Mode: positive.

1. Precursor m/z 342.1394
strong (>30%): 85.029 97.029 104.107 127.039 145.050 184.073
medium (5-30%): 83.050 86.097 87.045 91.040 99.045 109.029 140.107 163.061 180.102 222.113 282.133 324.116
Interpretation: Low-mass fragments fit 163.061 C6H11O5+, 127.039 C6H7O3+, 109.029 C6H5O2+, 104.107 C5H14NO+, 99.045 C5H7O2+, 97.029 C5H5O2+, 91.040 C3H7O3+, 87.045 C4H7O2+, 86.097 C5H12N+, 85.029 C4H5O2+, 83.050 C5H7O+. Commonly read as 104.107 (choline), though other structures fit. tR 51 s.

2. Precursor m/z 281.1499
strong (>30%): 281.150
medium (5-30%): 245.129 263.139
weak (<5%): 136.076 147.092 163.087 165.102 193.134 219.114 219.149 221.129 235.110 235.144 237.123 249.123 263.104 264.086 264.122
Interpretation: Composition C14H21N2O4+; not identified further. tR 39 s.

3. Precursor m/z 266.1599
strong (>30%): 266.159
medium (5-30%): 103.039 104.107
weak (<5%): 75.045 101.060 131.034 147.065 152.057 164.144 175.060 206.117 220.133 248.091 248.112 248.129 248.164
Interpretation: Neutral losses: C6H10O5 to 104.107. Tentative formulas, best first: C11H24NO6+ (score 0.78, explains 56%). Under C11H24NO6+: main product ions: 152.057 C4H10NO5+, 147.065 C6H11O4+, 103.039 C4H7O3+, 101.060 C5H9O2+, 75.045 C3H7O2+. tR 36 s.

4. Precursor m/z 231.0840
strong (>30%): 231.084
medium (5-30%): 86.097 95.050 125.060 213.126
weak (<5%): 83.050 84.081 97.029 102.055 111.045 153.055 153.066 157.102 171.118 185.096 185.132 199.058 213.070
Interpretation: Neutral losses: CH4O to 199.058. Low-mass fragments fit 171.118 C13H15+, 157.102 C12H13+, 102.055 C4H8NO2+, 95.050 C6H7O+, 84.081 C5H10N+. Commonly read as 84.081 (lysine or pipecolate immonium), though other structures fit. tR 54 s.

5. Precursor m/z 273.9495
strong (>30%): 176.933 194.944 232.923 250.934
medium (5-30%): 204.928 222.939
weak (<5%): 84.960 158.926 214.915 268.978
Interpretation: Likely inorganic or metal-containing ion. Estimated probability 0.80. tR 32 s.

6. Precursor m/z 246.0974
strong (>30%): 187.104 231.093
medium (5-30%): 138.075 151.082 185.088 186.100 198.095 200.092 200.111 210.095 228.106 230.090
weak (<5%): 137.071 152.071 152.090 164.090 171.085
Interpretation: Composition C10H16NO6+; not identified further. This scan alone may not settle the call. tR 46 s.

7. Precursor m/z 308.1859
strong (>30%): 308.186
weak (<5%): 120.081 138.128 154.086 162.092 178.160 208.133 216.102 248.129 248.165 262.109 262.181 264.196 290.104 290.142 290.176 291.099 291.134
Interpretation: Best ion formula, uncertain: C17H26NO4+. Estimated probability 0.76. tR 41 s.
Annotated peaks: 120.081: C8H10N+ | 138.128: C9H16N+ | 154.086: C8H12NO2+ | 162.092: C10H12NO+ | 178.160: C12H20N+ | 208.133: C12H18NO2+ | 248.129: C14H18NO3+ (C3H8O lost) | 248.165: C15H22NO2+ (C2H4O2 lost) | 262.181: C16H24NO2+ (CH2O2 lost) | 290.176: C17H24NO3+ (H2O lost) | 308.186: C17H26NO4+ precursor

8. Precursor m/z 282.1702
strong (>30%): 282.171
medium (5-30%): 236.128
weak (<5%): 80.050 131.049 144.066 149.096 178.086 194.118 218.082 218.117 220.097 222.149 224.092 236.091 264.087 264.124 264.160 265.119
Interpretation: Composition C15H24NO4+; not identified further. Estimated probability 0.98. tR 40 s.
Annotated peaks: 80.050: C5H6N+ | 131.049: C9H7O+ | 144.066: C6H10NO3+ | 149.096: C10H13O+ | 194.118: C11H16NO2+ (C4H8O2 lost) | 220.097: C12H14NO3+ (C3H10O lost) | 222.149: C13H20NO2+ (C2H4O2 lost) | 224.092: C11H14NO4+ (C4H10 lost) | 264.160: C15H22NO3+ (H2O lost) | 282.171: C15H24NO4+ precursor

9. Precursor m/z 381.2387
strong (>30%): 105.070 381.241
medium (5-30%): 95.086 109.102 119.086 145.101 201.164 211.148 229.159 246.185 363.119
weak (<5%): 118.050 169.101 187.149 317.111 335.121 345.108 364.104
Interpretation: Best ion formula, uncertain: C20H33N2O5+. This ion alone may not settle the call. Estimated probability 0.86. tR 42 s.
Annotated peaks: 95.086: C7H11+ | 105.070: C8H9+ | 109.102: C8H13+ | 118.050: C4H8NO3+ | 119.086: C9H11+ | 169.101: C13H13+ | 187.149: C14H19+ | 201.164: C15H21+ | 229.159: C16H21O+ | 246.185: C16H24NO+ | 381.241: C20H33N2O5+ precursor

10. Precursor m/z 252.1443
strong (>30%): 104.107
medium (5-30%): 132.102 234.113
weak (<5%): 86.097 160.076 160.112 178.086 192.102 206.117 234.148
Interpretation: Low-mass fragments fit 132.102 C6H14NO2+, 104.107 C5H14NO+. Commonly read as 104.107 (choline), though other structures fit. Tentative formulas, best first: C10H22NO6+ (score 0.59, explains 44%). tR 38 s.

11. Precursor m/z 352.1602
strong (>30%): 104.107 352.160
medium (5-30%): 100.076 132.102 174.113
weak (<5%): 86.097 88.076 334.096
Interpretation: Low-mass fragments fit 174.113 C8H16NO3+, 132.102 C6H14NO2+, 104.107 C5H14NO+, 100.076 C5H10NO+. Commonly read as 104.107 (choline), though other structures fit. Tentative formulas, best first: C14H26NO9+ (score 0.90, explains 90%). tR 54 s.

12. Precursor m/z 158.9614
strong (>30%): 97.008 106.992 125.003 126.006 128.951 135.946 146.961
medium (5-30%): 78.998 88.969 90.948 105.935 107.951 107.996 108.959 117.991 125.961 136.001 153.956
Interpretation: Probably not a sample metabolite as such: iron adduct ion, FeC3H5NO3+. Estimated probability 0.97. tR 31 s.

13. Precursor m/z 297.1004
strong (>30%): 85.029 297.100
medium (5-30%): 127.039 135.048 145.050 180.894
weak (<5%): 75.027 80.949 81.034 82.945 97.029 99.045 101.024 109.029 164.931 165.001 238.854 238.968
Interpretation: Neutral losses: C6H10O5 to 135.048. Tentative formulas, best first: C11H21O7S+ (score 0.81, explains 78%). The first would be C11H20O7S as [M+H]+. Under C11H21O7S+: main product ions: 145.050 C6H9O4+, 135.048 C5H11O2S+, 127.039 C6H7O3+, 109.029 C6H5O2+, 99.045 C5H7O2+, 97.029 C5H5O2+, 85.029 C4H5O2+, 81.034 C5H5O+. tR 35 s.

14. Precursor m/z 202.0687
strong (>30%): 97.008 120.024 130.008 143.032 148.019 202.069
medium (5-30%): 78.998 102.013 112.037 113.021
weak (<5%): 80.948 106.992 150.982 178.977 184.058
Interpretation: Composition C6H13NNaO5+; not identified further. Some main peaks are unassigned, so the spectrum may be mixed. tR 34 s.

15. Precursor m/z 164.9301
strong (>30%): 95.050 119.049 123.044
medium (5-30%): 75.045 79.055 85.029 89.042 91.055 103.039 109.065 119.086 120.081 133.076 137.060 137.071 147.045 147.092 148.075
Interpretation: No confident match or formula. tR 37 s.

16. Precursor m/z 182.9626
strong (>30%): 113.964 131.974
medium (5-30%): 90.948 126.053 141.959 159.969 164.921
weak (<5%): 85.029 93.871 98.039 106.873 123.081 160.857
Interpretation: Likely inorganic or metal-containing ion. Estimated probability 0.80. tR 34 s.

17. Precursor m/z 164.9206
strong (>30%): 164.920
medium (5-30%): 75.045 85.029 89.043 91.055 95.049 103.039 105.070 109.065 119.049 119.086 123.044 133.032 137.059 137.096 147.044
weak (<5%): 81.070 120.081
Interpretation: Unknown. tR 36 s.

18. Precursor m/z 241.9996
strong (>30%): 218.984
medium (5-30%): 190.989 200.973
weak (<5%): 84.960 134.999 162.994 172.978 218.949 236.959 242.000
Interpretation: Likely inorganic or metal-containing ion. Estimated probability 0.80. tR 33 s.

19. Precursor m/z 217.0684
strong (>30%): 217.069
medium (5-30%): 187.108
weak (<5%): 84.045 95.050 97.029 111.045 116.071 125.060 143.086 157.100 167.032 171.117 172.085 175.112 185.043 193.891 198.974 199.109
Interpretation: Best ion formula, uncertain: C7H14NaO6+. This scan alone may not settle the call. tR 43 s.

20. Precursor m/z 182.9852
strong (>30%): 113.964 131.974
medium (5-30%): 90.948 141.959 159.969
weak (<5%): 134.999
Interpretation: Likely inorganic or metal-containing ion. Estimated probability 0.80. tR 31 s.

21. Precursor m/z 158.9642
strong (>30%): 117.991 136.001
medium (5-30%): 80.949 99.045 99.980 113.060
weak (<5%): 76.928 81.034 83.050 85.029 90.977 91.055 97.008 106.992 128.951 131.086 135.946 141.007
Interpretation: Likely inorganic or metal-containing ion. This scan alone may not settle the call. Estimated probability 0.78. tR 35 s.

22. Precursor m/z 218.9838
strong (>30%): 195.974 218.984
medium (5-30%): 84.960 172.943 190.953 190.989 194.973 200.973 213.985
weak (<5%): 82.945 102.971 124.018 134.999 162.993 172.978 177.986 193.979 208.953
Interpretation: Likely inorganic or metal-containing ion. Estimated probability 0.80. tR 33 s.

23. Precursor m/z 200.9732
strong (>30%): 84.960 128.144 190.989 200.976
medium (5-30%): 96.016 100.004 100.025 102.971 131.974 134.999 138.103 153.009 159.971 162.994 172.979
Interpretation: Probably not a sample metabolite as such: calcium adduct ion, CaC8H3NO3+. Estimated probability 0.93. tR 33 s.

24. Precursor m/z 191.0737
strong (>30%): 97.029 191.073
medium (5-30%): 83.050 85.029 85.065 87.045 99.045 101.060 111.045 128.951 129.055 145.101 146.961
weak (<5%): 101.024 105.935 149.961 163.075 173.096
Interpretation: Low-mass fragments fit 101.060 C5H9O2+, 101.024 C4H5O3+, 99.045 C5H7O2+, 87.045 C4H7O2+, 85.065 C5H9O+, 85.029 C4H5O2+, 83.050 C5H7O+. tR 50 s.

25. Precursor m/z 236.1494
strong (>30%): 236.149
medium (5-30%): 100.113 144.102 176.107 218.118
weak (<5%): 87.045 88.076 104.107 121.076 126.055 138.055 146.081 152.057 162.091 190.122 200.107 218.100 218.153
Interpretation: Best ion formula, uncertain: C10H22NO5+. The call may need more than this one scan. tR 37 s.

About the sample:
Source given for the study: environmental samples
Acquired on: Q Exactive
Preparation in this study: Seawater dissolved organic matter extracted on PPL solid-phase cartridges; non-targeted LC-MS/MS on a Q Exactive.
Extract: PPL solid-phase extraction
Material: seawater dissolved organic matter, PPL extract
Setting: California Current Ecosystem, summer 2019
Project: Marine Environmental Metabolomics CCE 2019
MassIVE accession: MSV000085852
